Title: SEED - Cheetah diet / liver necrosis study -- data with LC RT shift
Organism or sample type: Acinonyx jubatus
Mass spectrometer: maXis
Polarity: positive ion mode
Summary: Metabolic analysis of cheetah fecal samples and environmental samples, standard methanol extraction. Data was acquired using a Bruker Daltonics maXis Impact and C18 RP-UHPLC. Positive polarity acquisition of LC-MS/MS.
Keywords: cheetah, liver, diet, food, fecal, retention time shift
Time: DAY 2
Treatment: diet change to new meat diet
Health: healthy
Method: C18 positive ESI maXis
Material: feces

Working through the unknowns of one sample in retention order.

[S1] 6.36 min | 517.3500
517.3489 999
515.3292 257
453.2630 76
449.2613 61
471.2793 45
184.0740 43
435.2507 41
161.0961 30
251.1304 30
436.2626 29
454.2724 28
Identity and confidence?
Ion formula probably C29H50NaO6+. A better scan would help confirm this.

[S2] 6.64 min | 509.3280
245.0469 999 C10H13O5S+
165.0905 738 C10H13O2+
205.1216 281 C13H17O2+
285.0782 251 C13H17O5S+
246.0502 95
166.0933 63
247.0430 44
206.1284 32
187.1120 28
286.0803 27
465.3306 22
287.0759 17
137.0942 17
111.1154 15
164.0856 15
109.1000 14
149.0969 13
95.0847 13
204.1129 13
466.3438 13
186.1045 12
136.0880 12
What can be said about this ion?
C29H49O5S+; most likely C29H48O5S as [M+H]+. No structure assigned.
Structure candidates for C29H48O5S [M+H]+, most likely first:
- Cc1c(C)c2c(c(C)c1OS(=O)(=O)O)CCC(C)(C=CCC(C)CCCC(C)CCCC(C)C)O2 (in silico), p=0.10
- none of these, p=0.90

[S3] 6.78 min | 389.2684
165.0901 999 C10H13O2+
203.1051 224 C13H15O2+
205.1225 220 C13H17O2+
177.0896 172 C11H13O2+
166.0936 136
191.1077 135
149.0927 133
121.1004 116 C9H13+
163.1122 89
123.1185 84
81.0693 83 C6H9+
219.1353 79
174.1055 74
159.1163 73 C12H15+
189.1281 67
175.1118 60 C12H15O+
149.1319 59 C11H17+
217.1204 56
231.1380 53 C15H19O2+
120.0906 53
111.1177 50
201.1270 49 C14H17O+
What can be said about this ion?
C24H37O4+; most likely C24H36O4 as [M+H]+. No structure assigned.
Structure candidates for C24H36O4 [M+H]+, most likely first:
- CC(=CCCC(C)CCCC1(C)CCc2c(C)c(O)c(C)c(C)c2O1)C(=O)O (in silico), p=0.15
- CCCCCCCC=CC1(C)CCc2c(C)c(OCC(=O)O)c(C)c(C)c2O1, p=0.09
- none of these, p=0.76

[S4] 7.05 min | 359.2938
135.1164 999 C10H15+
107.0851 565 C8H11+
149.1311 536 C11H17+
359.2938 496 C24H39O2+ precursor
121.1013 469 C9H13+
163.1480 410 C12H19+
109.0998 403 C8H13+
95.0864 370
203.1794 356 C15H23+
177.1258 270 C12H17O+
147.1186 243
249.1797 227
263.1985 191 C17H27O2+ (loss of C7H12)
161.1322 180 C12H17+
177.1643 179
189.1650 173
81.0689 170 C6H9+
93.0702 167 C7H9+
209.1530 165 C13H21O2+
91.0542 161 C7H7+
195.1352 156
289.2157 154 C19H29O2+ (loss of C5H10)
Annotation?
Tentatively Lithocholic acid, CC(CCC(=O)O)C1CCC2C3CCC4CC(O)CCC4(C)C3CCC12C (C24H40O3, [M+H-H2O]+). Likely class: Steroids and steroid derivatives.
Structure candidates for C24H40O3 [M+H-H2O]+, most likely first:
- Lithocholic acid, CC(CCC(=O)O)C1CCC2C3CCC4CC(O)CCC4(C)C3CCC12C, p=0.59
- CC(CCC(=O)O)C1CCC2C3CCC4CCCC(O)C4(C)C3CCC12C, p=0.04
- 7alpha-Hydroxy-5beta-cholan-24-oic Acid, CC(CCC(=O)O)C1CCC2C3C(O)CC4CCCCC4(C)C3CCC12C, p=0.03
- none of these, p=0.34

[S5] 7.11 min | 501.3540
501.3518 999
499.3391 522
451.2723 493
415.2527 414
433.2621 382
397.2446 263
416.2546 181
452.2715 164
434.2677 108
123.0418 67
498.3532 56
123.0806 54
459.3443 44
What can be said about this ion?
Composition C29H50NaO5+; not identified further. Another ion of the same compound would help confirm this. Some main peaks are unassigned, so the spectrum may be mixed.

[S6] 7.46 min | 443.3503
165.0913 999 C10H13O2+
205.1212 214 C13H17O2+
166.0929 186
191.1055 157 C12H15O2+
149.0968 138
136.0753 127
443.3469 114 C29H47O3+ precursor
165.0537 112 C9H9O3+
121.1017 102
81.0700 93 C6H9+
109.1008 89 C8H13+
177.1617 87
163.1501 73
137.0954 70 C9H13O+
175.1147 66
219.1408 65
177.0882 64
120.0810 63
169.9729 51
159.1181 48
189.0919 48
159.0777 47
Identity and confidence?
Ion formula probably C29H47O3+. Likely class: Prenol lipids.
Structure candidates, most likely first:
- 13'-carboxy-alpha-tocopherol, Cc1c(C)c2c(c(C)c1O)CCC(C)(CCCC(C)CCCC(C)CCCC(C)C(=O)O)O2 as [M+H-H2O]+, p=0.15
- CC(C)=CCCC(C)=CCCC(C)=CCCC(C)(O)CCc1c(C)c(O)c(C)c(C)c1O as [M+H]+, p=0.04
- none of these, p=0.81

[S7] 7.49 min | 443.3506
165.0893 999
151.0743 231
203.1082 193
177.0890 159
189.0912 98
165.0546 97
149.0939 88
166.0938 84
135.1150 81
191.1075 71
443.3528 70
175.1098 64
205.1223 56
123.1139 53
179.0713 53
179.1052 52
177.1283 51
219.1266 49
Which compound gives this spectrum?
Ion formula probably C29H47O3+. Some main peaks are unassigned, so the spectrum may be mixed.

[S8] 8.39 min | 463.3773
165.0905 999 C10H13O2+
205.1217 189 C13H17O2+
427.3559 157 C29H47O2+ (loss of 2 H2O)
177.0907 123 C11H13O2+
166.0940 120
191.1060 114 C12H15O2+
149.0964 101 C10H13O+
203.1054 88 C13H15O2+
163.1102 81 C11H15O+
231.1366 74 C15H19O2+
219.1357 68
428.3604 62
189.0902 55 C12H13O2+
175.1107 43 C12H15O+
203.1410 38
189.1259 37
137.0957 36
83.0847 34
217.1225 32
206.1242 29
109.1017 26
399.3210 25
Identity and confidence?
[M+H]+ of C29H50O4; a weak lead is Cc1c(C)c2c(c(C)c1O)CCC(C)(CCCC(C)CCCC(C)(O)CCCC(C)(C)O)O2 or something close to it. Likely class: Prenol lipids.
Structure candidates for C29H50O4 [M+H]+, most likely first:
- Cc1c(C)c2c(c(C)c1O)CCC(C)(CCCC(C)CCCC(C)(O)CCCC(C)(C)O)O2, p=0.37
- CC1=C(C)C(=O)C(CCC(C)(O)CCCC(C)CCCC(C)CCCC(C)(C)O)=C(C)C1=O, p=0.10
- Cc1c(C)c2c(c(C)c1O)CCC(C)(CCCC(C)CC(O)CC(C)CCCC(C)(C)O)O2, p=0.09
- Cc1c(C)c2c(c(C)c1O)CC(O)C(C)(CCCC(C)CCCC(C)CCCC(C)CO)O2 (in silico), p=0.04
- none of these, p=0.40

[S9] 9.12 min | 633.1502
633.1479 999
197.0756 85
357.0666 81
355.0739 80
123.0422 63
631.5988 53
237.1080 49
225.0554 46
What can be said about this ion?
Likely siloxane background ion. A better scan would help confirm this.

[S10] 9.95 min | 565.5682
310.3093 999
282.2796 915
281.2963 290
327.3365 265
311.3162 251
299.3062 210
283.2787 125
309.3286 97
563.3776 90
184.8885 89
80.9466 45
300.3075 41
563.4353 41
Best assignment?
Ion formula probably C36H73N2O2+. The call may need more than this one scan.

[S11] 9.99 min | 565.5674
282.2791 999 C18H36NO+
310.3101 953 C20H40NO+
311.3124 237
299.3048 211 C18H39N2O+
327.3340 209
283.2809 171
309.3273 168
281.2961 158
328.3397 64
563.3693 49
284.2862 37
184.8883 36
123.0392 34
267.2726 29
312.3139 26
179.1021 23
194.0876 21
109.0674 21
226.9464 21
132.9852 20
What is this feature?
Ion formula probably C36H73N2O2+. The call may need more than this one scan.
Structure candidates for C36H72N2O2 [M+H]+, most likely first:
- N-[2-(hexadecanoylamino)ethyl]octadecanamide, CCCCCCCCCCCCCCCCCC(=O)NCCNC(=O)CCCCCCCCCCCCCCC, p=0.11
- CCCCCCCCCCCCCCCC(=O)NCCN(CC)C(=O)CCCCCCCCCCCCCCC (in silico), p=0.05
- none of these, p=0.84

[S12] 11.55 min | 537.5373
282.2788 999 C18H36NO+
283.2818 228
299.3064 203
281.2955 187
300.3069 60
535.3212 41
123.0436 33
179.0715 31
284.2865 26
162.9977 26
197.0807 26
535.2856 25
132.9870 20
158.9654 20
408.7874 20
205.0459 19
147.0061 19
163.0753 19
181.0817 17
407.2009 17
193.0833 15
335.1450 15
Identity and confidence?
Ion formula probably C34H69N2O2+. A better scan would help confirm this.
Structure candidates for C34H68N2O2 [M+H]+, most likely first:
- N-[2-(hexadecanoylamino)ethyl]hexadecanamide, CCCCCCCCCCCCCCCC(=O)NCCNC(=O)CCCCCCCCCCCCCCC, p=0.28
- 2-hexyl-N-[2-(2-hexyldecanoylamino)ethyl]decanamide, CCCCCCCCC(CCCCCC)C(=O)NCCNC(=O)C(CCCCCC)CCCCCCCC, p=0.05
- none of these, p=0.67

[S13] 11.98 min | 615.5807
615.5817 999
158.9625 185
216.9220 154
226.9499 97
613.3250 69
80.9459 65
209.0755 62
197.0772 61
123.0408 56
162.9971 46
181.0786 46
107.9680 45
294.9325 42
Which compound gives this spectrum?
Likely inorganic or metal-containing ion. A better scan would help confirm this.

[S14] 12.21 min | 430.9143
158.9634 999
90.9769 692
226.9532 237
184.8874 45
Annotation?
Likely salt cluster ion: C6H6O12Na7+.

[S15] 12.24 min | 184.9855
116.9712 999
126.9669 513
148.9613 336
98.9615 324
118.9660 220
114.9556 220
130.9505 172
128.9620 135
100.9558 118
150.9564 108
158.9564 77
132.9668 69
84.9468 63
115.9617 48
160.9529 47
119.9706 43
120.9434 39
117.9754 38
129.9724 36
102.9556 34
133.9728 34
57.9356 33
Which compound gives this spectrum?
Likely inorganic or metal-containing ion.

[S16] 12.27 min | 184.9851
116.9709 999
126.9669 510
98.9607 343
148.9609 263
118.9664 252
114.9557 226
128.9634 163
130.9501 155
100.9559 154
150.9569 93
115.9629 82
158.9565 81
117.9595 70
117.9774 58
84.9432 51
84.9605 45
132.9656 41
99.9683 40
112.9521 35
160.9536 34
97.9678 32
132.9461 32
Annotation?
Likely inorganic or metal-containing ion.

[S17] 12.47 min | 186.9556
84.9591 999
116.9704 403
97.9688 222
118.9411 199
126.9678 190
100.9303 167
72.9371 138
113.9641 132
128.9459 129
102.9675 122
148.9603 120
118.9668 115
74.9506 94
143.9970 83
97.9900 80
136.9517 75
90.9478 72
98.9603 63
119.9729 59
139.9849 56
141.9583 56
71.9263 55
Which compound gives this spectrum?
Likely inorganic or metal-containing ion.
